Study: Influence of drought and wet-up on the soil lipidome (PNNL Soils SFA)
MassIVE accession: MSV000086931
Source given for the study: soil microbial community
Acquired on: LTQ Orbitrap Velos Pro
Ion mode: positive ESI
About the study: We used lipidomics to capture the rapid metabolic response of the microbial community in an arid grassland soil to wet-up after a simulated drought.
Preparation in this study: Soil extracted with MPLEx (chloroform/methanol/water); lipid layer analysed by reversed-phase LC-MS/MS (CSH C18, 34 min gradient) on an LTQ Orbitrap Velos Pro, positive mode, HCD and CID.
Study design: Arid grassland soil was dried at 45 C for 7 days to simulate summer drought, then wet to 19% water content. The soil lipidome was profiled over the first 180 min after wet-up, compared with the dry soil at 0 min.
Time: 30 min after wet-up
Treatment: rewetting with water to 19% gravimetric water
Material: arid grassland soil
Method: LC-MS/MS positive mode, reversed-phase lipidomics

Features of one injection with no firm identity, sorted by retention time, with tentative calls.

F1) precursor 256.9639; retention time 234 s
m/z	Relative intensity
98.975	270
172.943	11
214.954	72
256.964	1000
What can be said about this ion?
Reads as inorganic or metal-containing ion. Confidence 0.80.

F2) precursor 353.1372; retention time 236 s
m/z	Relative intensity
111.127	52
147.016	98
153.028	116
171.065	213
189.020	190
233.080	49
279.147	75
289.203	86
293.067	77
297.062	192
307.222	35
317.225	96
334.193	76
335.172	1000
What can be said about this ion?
Ion formula C21H21O5+; adduct and structure open. This scan alone may not settle the call. Some main peaks are unassigned, so the spectrum may be mixed.

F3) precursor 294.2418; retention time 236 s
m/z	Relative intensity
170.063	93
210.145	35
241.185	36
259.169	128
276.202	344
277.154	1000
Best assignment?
Ion formula C18H32NO2+; adduct and structure open. This scan alone may not settle the call. Some main peaks are unassigned, so the spectrum may be mixed.

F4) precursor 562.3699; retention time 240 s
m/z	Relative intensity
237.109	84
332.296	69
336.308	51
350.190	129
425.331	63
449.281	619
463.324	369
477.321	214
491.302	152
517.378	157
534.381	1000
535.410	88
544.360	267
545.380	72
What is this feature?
Tentative composition C28H48N7O5+. This scan alone may not settle the call.

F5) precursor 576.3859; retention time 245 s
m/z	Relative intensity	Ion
110.071	529	C5H8N3+
213.160	169	C11H21N2O2+
223.155	323	C11H19N4O+
227.175	170	C12H23N2O2+
237.134	216	C11H17N4O2+
251.150	553	C12H19N4O2+
326.243	162	C17H32N3O3+
350.218	475	C17H28N5O3+
364.234	374	C18H30N5O3+
435.307	389
463.302	1000	C23H39N6O4+
477.318	236
548.391	467	C28H50N7O4+
576.386	955	precursor
Annotation?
C29H50N7O5+; most likely C29H49N7O5 as [M+H]+. No structure assigned. Confidence 0.88.

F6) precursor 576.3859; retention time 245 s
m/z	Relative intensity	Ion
251.067	91
350.234	118	C23H30N2O+•
364.190	109
462.414	97
463.321	778
476.305	167
477.294	269
491.307	274	C25H41N5O5+•
505.332	90
531.396	136
547.415	197
548.388	1000	C28H50N7O4+
558.372	376	C29H48N7O4+
576.379	286	precursor
Annotation?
C29H50N7O5+; most likely C29H49N7O5 as [M+H]+. No structure assigned. This scan alone may not settle the call. Confidence 0.82.

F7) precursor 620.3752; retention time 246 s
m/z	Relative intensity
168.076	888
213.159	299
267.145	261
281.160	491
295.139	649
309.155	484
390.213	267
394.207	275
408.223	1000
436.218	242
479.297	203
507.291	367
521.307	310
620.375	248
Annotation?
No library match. No confident formula.

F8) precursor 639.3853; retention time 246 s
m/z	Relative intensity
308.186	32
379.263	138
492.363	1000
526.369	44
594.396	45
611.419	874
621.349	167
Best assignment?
Tentative composition C34H51N6O6+. This scan alone may not settle the call.

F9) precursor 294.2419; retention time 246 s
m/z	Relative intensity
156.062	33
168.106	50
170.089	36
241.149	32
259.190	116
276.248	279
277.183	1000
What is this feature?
Ion formula C18H32NO2+; adduct and structure open. This scan alone may not settle the call. Some main peaks are unassigned, so the spectrum may be mixed.

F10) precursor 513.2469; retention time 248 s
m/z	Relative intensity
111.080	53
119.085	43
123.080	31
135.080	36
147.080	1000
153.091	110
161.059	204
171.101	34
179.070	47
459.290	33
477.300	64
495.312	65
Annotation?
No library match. Ranked ion formulas (unconfirmed): C29H37O8+ 0.67. Under C29H37O8+: main product ions: 179.070 C10H11O3+, 161.059 C10H9O2+, 153.091 C9H13O2+, 147.080 C10H11O+, 119.085 C9H11+, 111.080 C7H11O+.

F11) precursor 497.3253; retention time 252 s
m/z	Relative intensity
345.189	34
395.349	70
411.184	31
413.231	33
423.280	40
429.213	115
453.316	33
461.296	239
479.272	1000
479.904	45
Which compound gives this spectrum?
Ion formula C31H45O5+; adduct and structure open. This scan alone may not settle the call. Some main peaks are unassigned, so the spectrum may be mixed.

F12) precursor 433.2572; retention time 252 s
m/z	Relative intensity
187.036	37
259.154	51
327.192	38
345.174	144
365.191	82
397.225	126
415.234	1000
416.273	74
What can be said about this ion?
Tentative composition C25H37O6+. This scan alone may not settle the call. Some main peaks are unassigned, so the spectrum may be mixed.

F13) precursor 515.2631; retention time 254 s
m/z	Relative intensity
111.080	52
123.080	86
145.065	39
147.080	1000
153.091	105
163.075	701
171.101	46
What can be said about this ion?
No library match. Ranked ion formulas (unconfirmed): C29H39O8+ 0.84. Under C29H39O8+: peaks explained: 171.101 C9H15O3+, 163.075 C10H11O2+, 153.091 C9H13O2+, 147.080 C10H11O+, 123.080 C8H11O+, 111.080 C7H11O+.

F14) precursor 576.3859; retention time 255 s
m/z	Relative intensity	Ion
110.071	540	C5H8N3+
223.155	343	C11H19N4O+
227.175	312	C12H23N2O2+
237.134	361	C11H17N4O2+
251.150	462	C12H19N4O2+
346.223	218	C18H28N5O2+
350.218	663	C17H28N5O3+
364.234	256	C18H30N5O3+
378.213	173	C18H28N5O4+
435.307	453
463.302	1000	C23H39N6O4+
477.318	306	C24H41N6O4+
548.391	512	C28H50N7O4+
576.386	935	precursor
What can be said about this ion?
C29H50N7O5+; most likely C29H49N7O5 as [M+H]+. No structure assigned. Class: Carboxylic acids and derivatives. Confidence 0.88.

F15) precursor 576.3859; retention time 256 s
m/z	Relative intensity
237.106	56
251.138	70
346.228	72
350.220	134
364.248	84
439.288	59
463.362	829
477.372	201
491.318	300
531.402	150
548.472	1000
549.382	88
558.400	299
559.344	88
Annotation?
Tentative composition C29H50N7O5+. This scan alone may not settle the call.

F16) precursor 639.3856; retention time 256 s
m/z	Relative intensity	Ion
120.081	39
167.118	267	C9H15N2O+
185.128	82	C9H17N2O2+
195.112	413	C10H15N2O2+
280.165	72	C14H22N3O3+
280.201	36
298.212	39
308.196	1000	C16H26N3O3+
351.239	46	C18H31N4O3+
379.233	812	C19H31N4O4+
393.249	49	C20H33N4O4+
492.317	36
What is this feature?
Tentative composition C34H51N6O6+. Confidence 0.82.

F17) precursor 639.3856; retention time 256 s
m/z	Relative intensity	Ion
379.233	136	C19H31N4O4+
445.273	37
492.319	1000
526.359	41
594.430	46
611.380	879
611.988	31
621.384	129
What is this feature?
Tentative composition C34H51N6O6+. This scan alone may not settle the call. Confidence 0.81.

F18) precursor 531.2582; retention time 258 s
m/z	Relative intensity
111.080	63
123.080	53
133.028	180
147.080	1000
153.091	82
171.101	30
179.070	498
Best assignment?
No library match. No confident formula. By mass alone: 123.080 C8H11O+, 111.080 C7H11O+.

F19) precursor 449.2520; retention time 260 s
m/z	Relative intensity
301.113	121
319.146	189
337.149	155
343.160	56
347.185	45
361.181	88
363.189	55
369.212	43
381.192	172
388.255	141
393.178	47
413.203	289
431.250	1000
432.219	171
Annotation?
Ion formula C25H37O7+; adduct and structure open. This scan alone may not settle the call. Some main peaks are unassigned, so the spectrum may be mixed.

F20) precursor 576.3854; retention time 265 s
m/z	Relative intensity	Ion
110.071	563	C5H8N3+
223.155	364	C11H19N4O+
227.175	302	C12H23N2O2+
237.134	389	C11H17N4O2+
251.150	469	C12H19N4O2+
346.223	243	C18H28N5O2+
350.218	730	C17H28N5O3+
364.234	264	C18H30N5O3+
378.213	221	C18H28N5O4+
435.307	463	C22H39N6O3+
463.302	1000	C23H39N6O4+
477.318	331	C24H41N6O4+
548.391	540	C28H50N7O4+
576.385	997	precursor
Which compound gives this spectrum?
C29H50N7O5+; most likely C29H49N7O5 as [M+H]+. No structure assigned. Confidence 0.88.

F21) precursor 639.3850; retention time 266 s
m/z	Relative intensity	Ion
379.212	126
393.216	32
445.288	34
492.278	1000	C24H38N5O6+
526.350	47
594.406	31
611.356	904	C32H47N6O6+
621.349	187	C34H47N5O6+•
What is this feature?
Tentative composition C34H51N6O6+. This scan alone may not settle the call. Confidence 0.81.

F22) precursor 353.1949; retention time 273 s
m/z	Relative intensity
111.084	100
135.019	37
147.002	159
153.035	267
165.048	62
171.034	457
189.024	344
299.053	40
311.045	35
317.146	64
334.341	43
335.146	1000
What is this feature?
Ion formula C19H29O6+; adduct and structure open. This scan alone may not settle the call. Some main peaks are unassigned, so the spectrum may be mixed.

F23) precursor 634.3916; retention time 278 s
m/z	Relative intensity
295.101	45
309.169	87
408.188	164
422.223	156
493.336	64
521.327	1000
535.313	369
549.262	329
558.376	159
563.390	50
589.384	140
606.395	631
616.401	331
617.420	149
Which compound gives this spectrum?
Tentative composition C31H52N7O7+. This scan alone may not settle the call.

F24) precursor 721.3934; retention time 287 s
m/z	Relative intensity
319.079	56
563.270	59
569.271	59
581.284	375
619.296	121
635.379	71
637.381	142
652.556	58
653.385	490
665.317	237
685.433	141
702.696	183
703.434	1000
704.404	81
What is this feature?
Tentative composition C43H53N4O6+. This scan alone may not settle the call. Some main peaks are unassigned, so the spectrum may be mixed.

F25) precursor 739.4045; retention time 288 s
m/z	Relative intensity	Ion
179.034	173	C9H7O4+
235.096	92
251.091	1000
275.127	113
289.144	48
291.122	79
293.138	62
301.143	50
327.194	103	C21H27O3+
343.189	60
345.205	111
359.183	49	C21H27O5+
599.285	69	C34H39N4O6+
739.405	145	precursor
Identity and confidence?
Tentative composition C43H55N4O7+. This ion alone may not settle the call. Confidence 0.58.

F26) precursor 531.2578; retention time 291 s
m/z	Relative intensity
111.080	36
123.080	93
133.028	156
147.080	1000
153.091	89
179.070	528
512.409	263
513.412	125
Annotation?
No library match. Ranked ion formulas (unconfirmed): C29H39O9+ 0.32. By mass alone: 123.080 C8H11O+.

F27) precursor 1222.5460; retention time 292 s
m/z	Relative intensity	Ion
326.969	858	C7H5NO14+•
345.170	620	C20H25O5+
413.055	917	C13H17O15+
431.175	866	C16H31O13+
498.506	399
499.192	707
517.253	808	C39H33O+
585.100	1000
603.356	680
671.263	681
689.264	552
756.601	323
757.290	454	C35H49O18+
1204.787	373
What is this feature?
Tentative composition C56H88NO28+. This ion alone may not settle the call. Confidence 0.54.

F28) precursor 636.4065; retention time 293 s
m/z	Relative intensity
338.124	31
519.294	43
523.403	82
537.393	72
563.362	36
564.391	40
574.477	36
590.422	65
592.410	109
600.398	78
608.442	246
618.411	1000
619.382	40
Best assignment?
Tentative composition C31H54N7O7+. This scan alone may not settle the call. Some main peaks are unassigned, so the spectrum may be mixed.

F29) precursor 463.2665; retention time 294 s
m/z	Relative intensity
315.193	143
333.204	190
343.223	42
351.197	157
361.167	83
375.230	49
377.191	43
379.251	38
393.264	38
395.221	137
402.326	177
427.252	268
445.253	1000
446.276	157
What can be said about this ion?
Tentative composition C26H39O7+. This scan alone may not settle the call.
